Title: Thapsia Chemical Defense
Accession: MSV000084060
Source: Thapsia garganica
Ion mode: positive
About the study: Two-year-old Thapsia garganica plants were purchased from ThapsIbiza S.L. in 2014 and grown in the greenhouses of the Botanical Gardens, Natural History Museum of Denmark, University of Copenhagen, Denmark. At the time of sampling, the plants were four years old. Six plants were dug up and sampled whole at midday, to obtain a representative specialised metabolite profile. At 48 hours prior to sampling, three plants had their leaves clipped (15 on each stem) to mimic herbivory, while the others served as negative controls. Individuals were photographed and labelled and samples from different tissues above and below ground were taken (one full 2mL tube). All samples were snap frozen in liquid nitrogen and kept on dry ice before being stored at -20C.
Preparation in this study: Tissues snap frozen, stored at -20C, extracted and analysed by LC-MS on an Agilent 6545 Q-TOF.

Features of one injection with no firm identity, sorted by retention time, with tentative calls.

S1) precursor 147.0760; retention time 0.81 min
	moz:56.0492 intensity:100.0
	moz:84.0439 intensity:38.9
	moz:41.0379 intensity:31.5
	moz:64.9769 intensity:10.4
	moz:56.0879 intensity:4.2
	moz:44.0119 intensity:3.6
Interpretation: Likely Glutamine, NC(=O)CCC(N)C(=O)O (C5H10N2O3, [M+H]+). Class: Carboxylic acids and derivatives.
Fragment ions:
84.0439: C4H6NO+ loss of CH5NO2
56.0492: C3H6N+ loss of C2H5NO3
41.0379: C3H5+ loss of C2H6N2O3
Structure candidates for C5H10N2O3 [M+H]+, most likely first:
Glutamine, NC(=O)CCC(N)C(=O)O 87%
something else 13%

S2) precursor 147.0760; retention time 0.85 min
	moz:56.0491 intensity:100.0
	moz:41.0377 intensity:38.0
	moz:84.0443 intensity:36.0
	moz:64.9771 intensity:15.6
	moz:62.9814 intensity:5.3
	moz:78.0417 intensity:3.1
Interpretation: Likely Glutamine, NC(=O)CCC(N)C(=O)O (C5H10N2O3, [M+H]+).
Fragment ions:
84.0443: C4H6NO+ loss of CH5NO2
56.0491: C3H6N+ loss of C2H5NO3
41.0377: C3H5+ loss of C2H6N2O3
Structure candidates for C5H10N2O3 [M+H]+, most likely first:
Glutamine, NC(=O)CCC(N)C(=O)O 87%
something else 13%

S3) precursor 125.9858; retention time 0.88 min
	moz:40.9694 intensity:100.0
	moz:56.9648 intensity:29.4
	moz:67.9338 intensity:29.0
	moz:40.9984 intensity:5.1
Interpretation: Likely inorganic or metal-containing ion.

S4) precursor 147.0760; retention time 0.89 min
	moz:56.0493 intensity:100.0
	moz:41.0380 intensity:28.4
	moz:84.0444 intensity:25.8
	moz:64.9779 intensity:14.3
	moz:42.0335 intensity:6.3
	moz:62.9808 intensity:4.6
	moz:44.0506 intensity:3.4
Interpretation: Likely Glutamine, NC(=O)CCC(N)C(=O)O (C5H10N2O3, [M+H]+). Class: Carboxylic acids and derivatives.
Fragment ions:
84.0444: C4H6NO+ loss of CH5NO2
56.0493: C3H6N+ loss of C2H5NO3
42.0335: C2H4N+ loss of C3H7NO3
41.0380: C3H5+ loss of C2H6N2O3
Structure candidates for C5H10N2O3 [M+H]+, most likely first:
Glutamine, NC(=O)CCC(N)C(=O)O 86%
something else 14%

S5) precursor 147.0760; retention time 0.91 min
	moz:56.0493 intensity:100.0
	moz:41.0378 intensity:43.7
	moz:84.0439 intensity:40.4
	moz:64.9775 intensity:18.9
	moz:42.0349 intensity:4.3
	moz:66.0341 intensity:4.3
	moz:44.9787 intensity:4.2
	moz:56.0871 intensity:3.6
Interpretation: Likely Glutamine, NC(=O)CCC(N)C(=O)O (C5H10N2O3, [M+H]+). Class: Carboxylic acids and derivatives.
Fragment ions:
84.0439: C4H6NO+ loss of CH5NO2
66.0341: C4H4N+ loss of CH7NO3
56.0493: C3H6N+ loss of C2H5NO3
42.0349: C2H4N+ loss of C3H7NO3
41.0378: C3H5+ loss of C2H6N2O3
Structure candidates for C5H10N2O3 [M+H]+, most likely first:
Glutamine, NC(=O)CCC(N)C(=O)O 87%
something else 13%

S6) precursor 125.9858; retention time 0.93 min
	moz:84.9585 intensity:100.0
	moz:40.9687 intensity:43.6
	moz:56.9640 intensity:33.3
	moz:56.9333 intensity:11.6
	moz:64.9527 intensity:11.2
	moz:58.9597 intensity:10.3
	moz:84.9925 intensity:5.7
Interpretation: Likely inorganic or metal-containing ion.

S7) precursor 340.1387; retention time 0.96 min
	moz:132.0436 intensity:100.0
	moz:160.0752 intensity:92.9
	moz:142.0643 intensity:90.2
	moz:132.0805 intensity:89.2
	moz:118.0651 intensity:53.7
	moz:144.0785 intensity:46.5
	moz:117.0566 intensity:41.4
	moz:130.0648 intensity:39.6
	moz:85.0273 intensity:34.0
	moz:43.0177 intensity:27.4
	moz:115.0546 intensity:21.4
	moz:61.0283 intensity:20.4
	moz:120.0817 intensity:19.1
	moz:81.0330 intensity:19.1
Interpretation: Likely formula C16H21NO7 ([M+H]+, ion C16H22NO7+).
Fragment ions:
160.0752: C10H10NO+ loss of C6H12O6
142.0643: C10H8N+ loss of C6H14O7
132.0805: C9H10N+
132.0436: C8H6NO+
130.0648: C9H8N+
118.0651: C8H8N+
117.0566: C8H7N+•
115.0546: C9H7+
85.0273: C4H5O2+
81.0330: C5H5O+
61.0283: C2H5O2+
43.0177: C2H3O+
Structure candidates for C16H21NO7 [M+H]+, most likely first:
OCC1OC(N2c3ccccc3C3(O)CCOC23)C(O)C(O)C1O 21%
5-hydroxytryptophol glucuronide, OCCc1c[nH]c2ccc(OC3OC(CO)C(O)C(O)C3O)cc12 6%
something else 73%

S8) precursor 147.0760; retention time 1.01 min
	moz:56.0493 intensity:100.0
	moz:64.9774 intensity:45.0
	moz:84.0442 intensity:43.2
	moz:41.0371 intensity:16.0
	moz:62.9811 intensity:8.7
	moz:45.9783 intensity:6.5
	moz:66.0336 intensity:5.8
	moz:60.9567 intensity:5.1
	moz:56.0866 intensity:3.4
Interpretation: Tentatively Glutamine, NC(=O)CCC(N)C(=O)O (C5H10N2O3, [M+H]+). Class: Carboxylic acids and derivatives. A better scan would help confirm this.
Fragment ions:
84.0442: C4H6NO+ loss of CH5NO2
66.0336: C4H4N+ loss of CH7NO3
56.0493: C3H6N+ loss of C2H5NO3
Structure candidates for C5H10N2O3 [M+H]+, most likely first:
Glutamine, NC(=O)CCC(N)C(=O)O 60%
4-amino-4-formamidobutanoic acid, NC(CCC(=O)O)NC=O 3%
[(1R)-1,4-diamino-4-oxobutyl] formate, NC(=O)CCC(N)OC=O 3%
something else 34%
